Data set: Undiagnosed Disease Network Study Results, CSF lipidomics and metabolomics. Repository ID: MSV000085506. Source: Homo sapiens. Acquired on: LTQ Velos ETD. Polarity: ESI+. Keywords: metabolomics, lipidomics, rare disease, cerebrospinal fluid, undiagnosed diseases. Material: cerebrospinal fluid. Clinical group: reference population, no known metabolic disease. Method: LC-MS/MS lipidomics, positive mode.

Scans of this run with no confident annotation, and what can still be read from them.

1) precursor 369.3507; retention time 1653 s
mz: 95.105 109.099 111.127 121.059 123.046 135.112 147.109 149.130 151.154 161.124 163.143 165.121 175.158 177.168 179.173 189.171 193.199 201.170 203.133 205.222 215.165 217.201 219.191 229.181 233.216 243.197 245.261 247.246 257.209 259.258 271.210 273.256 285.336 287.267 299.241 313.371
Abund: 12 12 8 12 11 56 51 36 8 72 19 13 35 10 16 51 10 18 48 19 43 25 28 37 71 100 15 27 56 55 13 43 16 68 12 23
Composition C27H45+; not identified further. This scan alone may not settle the call. Some main peaks are unassigned, so the spectrum may be mixed.

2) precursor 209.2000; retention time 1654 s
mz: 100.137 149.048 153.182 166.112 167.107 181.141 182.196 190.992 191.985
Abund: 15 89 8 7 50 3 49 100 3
Composition C13H25N2+; not identified further. This scan alone may not settle the call. Some main peaks are unassigned, so the spectrum may be mixed.

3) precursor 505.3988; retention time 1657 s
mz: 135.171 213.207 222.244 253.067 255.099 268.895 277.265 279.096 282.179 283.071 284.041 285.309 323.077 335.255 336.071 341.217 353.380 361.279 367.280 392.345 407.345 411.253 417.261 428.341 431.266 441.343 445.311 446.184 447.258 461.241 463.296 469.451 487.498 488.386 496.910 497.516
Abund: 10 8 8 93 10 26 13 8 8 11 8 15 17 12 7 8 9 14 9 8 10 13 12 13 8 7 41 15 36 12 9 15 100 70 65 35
Best ion formula, uncertain: C30H53N2O4+. This scan alone may not settle the call. Some main peaks are unassigned, so the spectrum may be mixed.

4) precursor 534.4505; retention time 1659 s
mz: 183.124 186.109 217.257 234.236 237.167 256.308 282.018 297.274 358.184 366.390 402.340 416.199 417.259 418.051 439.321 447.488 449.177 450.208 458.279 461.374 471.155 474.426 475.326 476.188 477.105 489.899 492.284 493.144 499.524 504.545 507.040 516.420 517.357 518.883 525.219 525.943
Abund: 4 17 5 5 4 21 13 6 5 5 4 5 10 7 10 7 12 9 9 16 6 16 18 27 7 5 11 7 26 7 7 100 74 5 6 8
Best ion formula, uncertain: C33H60NO4+. This scan alone may not settle the call.

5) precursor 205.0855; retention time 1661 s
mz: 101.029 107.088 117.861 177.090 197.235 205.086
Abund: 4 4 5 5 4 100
Best ion formula, uncertain: C12H13O3+. This scan alone may not settle the call.

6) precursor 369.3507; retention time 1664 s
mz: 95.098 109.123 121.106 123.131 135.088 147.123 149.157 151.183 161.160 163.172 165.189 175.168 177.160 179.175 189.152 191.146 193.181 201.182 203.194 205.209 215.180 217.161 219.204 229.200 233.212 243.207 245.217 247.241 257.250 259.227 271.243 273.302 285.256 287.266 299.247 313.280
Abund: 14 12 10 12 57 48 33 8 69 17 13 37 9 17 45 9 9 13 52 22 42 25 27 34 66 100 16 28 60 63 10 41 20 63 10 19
Best ion formula, uncertain: C27H45+. This scan alone may not settle the call. Some main peaks are unassigned, so the spectrum may be mixed.

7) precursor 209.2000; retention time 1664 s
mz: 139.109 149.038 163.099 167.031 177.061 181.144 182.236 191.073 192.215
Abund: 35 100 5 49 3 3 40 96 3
Best ion formula, uncertain: C13H25N2+. This scan alone may not settle the call. Some main peaks are unassigned, so the spectrum may be mixed.

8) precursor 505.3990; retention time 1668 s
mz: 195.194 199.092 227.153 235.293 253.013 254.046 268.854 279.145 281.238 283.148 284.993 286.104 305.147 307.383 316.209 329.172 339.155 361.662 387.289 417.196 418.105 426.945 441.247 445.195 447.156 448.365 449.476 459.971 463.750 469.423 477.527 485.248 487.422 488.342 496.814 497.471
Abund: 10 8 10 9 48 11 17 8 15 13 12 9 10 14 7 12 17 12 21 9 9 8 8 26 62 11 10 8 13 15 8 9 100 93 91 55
Best ion formula, uncertain: C30H53N2O4+. This scan alone may not settle the call.

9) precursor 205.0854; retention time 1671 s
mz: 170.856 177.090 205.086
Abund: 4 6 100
Best ion formula, uncertain: C12H13O3+. This scan alone may not settle the call. (p = 0.82).
Fragment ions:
- 177.090 C11H13O2+ (CO lost)
- 205.086 precursor

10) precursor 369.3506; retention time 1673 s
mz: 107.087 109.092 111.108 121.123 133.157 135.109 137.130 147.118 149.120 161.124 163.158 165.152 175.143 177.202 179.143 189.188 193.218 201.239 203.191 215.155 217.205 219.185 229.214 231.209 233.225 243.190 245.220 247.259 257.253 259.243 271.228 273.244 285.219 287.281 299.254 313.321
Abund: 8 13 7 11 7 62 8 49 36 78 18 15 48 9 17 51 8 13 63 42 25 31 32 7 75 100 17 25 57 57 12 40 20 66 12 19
Composition C27H45+; not identified further. This scan alone may not settle the call. Some main peaks are unassigned, so the spectrum may be mixed.

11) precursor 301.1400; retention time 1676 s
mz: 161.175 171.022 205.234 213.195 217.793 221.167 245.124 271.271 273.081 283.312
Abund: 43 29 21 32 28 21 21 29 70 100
Best ion formula, uncertain: C16H22NaO4+. This scan alone may not settle the call.

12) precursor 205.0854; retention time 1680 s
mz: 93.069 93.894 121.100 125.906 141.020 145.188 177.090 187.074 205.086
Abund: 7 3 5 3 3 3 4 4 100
Best ion formula, uncertain: C12H13O3+. (p = 0.74).
Fragment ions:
- 93.069 C7H9+
- 121.100 C9H13+ (C3O3 lost)
- 177.090 C11H13O2+ (CO lost)
- 187.074 C12H11O2+ (H2O lost)
- 205.086 precursor
Possible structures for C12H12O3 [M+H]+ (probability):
- 2-(2-oxocyclohexyl)cyclohexa-2,5-diene-1,4-dione, O=C1C=CC(=O)C(C2CCCCC2=O)=C1 (26%)
- none of these (74%)

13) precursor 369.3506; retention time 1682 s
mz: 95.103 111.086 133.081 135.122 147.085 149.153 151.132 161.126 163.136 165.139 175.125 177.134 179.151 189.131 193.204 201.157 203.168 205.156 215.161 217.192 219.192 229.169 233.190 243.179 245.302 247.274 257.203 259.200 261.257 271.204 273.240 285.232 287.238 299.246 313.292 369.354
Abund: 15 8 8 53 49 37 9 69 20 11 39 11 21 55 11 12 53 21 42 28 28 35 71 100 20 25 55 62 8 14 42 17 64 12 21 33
Best ion formula, uncertain: C27H45+. This scan alone may not settle the call. Some main peaks are unassigned, so the spectrum may be mixed.

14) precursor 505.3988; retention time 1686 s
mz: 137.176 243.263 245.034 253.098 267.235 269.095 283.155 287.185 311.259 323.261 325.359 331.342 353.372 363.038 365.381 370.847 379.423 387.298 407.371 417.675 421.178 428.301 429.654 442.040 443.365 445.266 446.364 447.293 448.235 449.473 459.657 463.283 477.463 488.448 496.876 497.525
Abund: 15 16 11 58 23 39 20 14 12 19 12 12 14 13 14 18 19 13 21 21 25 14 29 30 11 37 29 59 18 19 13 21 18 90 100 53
Best ion formula, uncertain: C30H53N2O4+. This scan alone may not settle the call.

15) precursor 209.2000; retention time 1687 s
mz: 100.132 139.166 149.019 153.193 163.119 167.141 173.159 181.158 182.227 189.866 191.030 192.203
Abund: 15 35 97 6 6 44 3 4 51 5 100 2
Best ion formula, uncertain: C13H25N2+. This scan alone may not settle the call. Some main peaks are unassigned, so the spectrum may be mixed.

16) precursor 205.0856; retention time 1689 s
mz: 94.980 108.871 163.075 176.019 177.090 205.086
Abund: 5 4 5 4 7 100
Likely formula C12H12O3 ([M+H]+, ion C12H13O3+).
